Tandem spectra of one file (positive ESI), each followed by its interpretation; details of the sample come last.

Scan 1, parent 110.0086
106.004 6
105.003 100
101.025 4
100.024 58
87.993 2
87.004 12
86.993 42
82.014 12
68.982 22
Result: Likely magnesium adduct ion: MgC3H4NO2+. tR 0.2 min.

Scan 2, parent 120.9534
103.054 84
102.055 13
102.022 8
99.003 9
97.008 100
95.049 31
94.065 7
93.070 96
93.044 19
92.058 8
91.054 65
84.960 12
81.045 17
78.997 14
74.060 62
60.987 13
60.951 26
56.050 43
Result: Unknown. tR 0.4 min.

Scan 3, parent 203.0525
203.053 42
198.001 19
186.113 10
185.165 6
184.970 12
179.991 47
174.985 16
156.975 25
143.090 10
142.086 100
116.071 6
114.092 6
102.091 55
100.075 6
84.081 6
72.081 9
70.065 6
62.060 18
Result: Ion formula probably C6H12NaO6+. A better scan would help confirm this. Much of the strong signal is not assigned to this ion. tR 0.3 min.

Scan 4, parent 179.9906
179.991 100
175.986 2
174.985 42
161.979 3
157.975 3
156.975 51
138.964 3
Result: Reads as inorganic or metal-containing ion. tR 0.3 min.

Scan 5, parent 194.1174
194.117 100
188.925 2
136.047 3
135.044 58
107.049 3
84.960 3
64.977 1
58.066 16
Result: [M]+ of C11H16NO2; best candidate, uncertain: (4-carboxyphenyl)methyl-trimethylazanium, C[N+](C)(C)Cc1ccc(C(=O)O)cc1. tR 0.0 min.
Structure candidates for C11H16NO2 [M]+, most likely first: (4-carboxyphenyl)methyl-trimethylazanium, C[N+](C)(C)Cc1ccc(C(=O)O)cc1 (57%); (3-carboxyphenyl)methyl-trimethylazanium, C[N+](C)(C)Cc1cccc(C(=O)O)c1 (6%); other (37%)
Fragment ions: m/z 58.066 C3H8N+; m/z 107.049 C7H7O+; m/z 135.044 C8H7O2+; m/z 194.117 C11H16NO2+ precursor

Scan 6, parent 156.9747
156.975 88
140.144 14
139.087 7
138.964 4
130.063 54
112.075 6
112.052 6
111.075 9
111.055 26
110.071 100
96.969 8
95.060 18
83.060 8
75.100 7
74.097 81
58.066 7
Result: No annotation. tR 0.3 min.

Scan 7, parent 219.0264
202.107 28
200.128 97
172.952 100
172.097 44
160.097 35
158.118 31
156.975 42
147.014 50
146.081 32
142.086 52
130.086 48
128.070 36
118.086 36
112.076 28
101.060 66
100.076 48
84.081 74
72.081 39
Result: No confident match or formula. tR 0.3 min.

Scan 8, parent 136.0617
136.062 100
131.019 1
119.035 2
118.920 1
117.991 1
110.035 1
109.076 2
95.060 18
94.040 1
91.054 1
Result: Ion formula C5H6N5+; adduct and structure open. tR 0.3 min.

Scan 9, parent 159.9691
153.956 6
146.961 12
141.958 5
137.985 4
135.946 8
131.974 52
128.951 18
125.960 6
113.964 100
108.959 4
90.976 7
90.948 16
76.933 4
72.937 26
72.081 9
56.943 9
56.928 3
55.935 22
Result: Reads as inorganic or metal-containing ion. tR 0.1 min.

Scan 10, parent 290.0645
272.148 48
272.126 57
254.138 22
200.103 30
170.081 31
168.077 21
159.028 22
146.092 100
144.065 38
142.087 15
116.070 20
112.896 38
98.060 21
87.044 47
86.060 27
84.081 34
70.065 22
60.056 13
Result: Likely formula C10H13N5O3 ([M+K]+, ion C10H13KN5O3+). Another ion of the same compound would help confirm this. tR 0.3 min.
Fragment ions: m/z 70.065 C4H8N+; m/z 84.081 C5H10N+; m/z 86.060 C4H8NO+; m/z 87.044 C4H7O2+; m/z 98.060 C5H8NO+; m/z 116.070 C5H10NO2+; m/z 142.087 C7H12NO2+; m/z 168.077 C7H10N3O2+; m/z 170.081 C8H12NO3+

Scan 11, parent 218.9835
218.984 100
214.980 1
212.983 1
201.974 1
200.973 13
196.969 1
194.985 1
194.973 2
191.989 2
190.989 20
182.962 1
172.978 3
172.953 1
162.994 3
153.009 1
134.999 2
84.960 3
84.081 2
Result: Ion formula probably C7H4N2NaO3S+. This spectrum alone may not be enough to confirm it. tR 0.2 min.
Fragment ions: m/z 134.999 C4H4N2NaS+; m/z 162.994 C5H4N2NaOS+; m/z 190.989 C6H4N2NaO2S+; m/z 218.984 C7H4N2NaO3S+ precursor

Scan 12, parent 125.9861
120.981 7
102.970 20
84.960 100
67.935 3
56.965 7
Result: Likely calcium adduct ion: CaC3H4NO2+. tR 0.1 min.

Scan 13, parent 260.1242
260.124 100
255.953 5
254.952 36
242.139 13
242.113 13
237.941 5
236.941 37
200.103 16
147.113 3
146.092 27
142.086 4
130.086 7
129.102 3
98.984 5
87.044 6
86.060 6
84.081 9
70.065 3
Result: Ion formula probably C10H18N3O5+. A better scan would help confirm this. tR 0.3 min.

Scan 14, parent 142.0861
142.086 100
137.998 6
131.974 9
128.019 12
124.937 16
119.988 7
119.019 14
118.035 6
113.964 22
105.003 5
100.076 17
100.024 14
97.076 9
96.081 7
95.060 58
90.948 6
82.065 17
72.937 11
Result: Ion formula probably C7H12NO2+. tR 0.3 min.

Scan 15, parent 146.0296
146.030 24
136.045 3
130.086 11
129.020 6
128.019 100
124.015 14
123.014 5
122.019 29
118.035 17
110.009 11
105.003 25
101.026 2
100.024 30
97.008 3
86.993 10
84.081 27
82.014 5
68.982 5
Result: Likely magnesium adduct ion: MgC3H8NO4+. tR 0.2 min.

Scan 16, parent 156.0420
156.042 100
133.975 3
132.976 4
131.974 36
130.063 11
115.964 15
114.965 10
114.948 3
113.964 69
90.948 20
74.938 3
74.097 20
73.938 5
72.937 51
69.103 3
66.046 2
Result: Reads as inorganic or metal-containing ion. A better scan would help confirm this. tR 0.0 min.

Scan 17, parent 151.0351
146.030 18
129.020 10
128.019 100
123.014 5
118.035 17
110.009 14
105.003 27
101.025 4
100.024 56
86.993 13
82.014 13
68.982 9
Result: Likely magnesium adduct ion: MgC5H7N2O2+. tR 0.2 min.

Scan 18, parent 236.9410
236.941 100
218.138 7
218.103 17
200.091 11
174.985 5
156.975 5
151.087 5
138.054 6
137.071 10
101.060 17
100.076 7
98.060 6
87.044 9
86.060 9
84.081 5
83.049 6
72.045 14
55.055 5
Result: Reads as inorganic or metal-containing ion. A better scan would help confirm this. tR 0.3 min.

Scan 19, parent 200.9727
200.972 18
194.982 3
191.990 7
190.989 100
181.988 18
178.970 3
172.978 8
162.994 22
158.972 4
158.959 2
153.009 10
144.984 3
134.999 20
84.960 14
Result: Likely magnesium adduct ion: MgC8H3NO2S+. tR 0.2 min.

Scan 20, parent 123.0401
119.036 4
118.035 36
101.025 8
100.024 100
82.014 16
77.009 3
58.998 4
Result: Likely magnesium adduct ion: MgC4H7N2O+. tR 0.2 min.

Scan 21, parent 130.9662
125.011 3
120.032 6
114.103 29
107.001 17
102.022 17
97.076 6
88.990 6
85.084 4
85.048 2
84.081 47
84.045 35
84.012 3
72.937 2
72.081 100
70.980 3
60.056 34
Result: Likely iron adduct ion: FeC2H5NO2+. A better scan would help confirm this. tR 0.2 min.

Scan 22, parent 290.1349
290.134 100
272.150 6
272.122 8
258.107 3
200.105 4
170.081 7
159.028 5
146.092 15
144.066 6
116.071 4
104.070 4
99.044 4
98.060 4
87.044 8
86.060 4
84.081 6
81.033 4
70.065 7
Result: By mass alone: 170.081 C8H12NO3+, 146.092 C5H12N3O2+, 144.066 C6H10NO3+, 116.071 C5H10NO2+, 104.070 C4H10NO2+, 99.044 C5H7O2+, 98.060 C5H8NO+, 87.044 C4H7O2+, 86.060 C4H8NO+, 84.081 C5H10N+, 81.033 C5H5O+, 70.065 C4H8N+. tR 0.3 min.

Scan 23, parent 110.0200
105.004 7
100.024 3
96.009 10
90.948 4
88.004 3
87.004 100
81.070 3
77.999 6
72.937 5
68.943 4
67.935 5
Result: Likely magnesium adduct ion: MgC2H4N3O+. tR 0.2 min.

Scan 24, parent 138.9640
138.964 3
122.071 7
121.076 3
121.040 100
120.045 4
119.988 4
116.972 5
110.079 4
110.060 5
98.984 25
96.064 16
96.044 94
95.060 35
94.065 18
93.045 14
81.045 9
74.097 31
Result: Unassigned. tR 0.3 min.

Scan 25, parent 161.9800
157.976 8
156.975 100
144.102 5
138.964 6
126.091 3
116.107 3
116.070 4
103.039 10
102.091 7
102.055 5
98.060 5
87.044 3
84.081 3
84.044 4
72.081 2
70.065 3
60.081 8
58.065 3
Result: Not annotated. tR 0.3 min.

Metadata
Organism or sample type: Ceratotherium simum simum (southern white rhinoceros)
Mass spectrometer: Q Exactive
Method: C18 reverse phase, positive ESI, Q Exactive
Latitude and longitude as deposited: 32.88 N, 117.23 W
Material: feces
Health: healthy
Sex: female
Extract: methanol-water (1:1)
Setting: zoo
Study: SD Zoo - Rhino fecal samples 2019
Keywords: Rhino, fecal
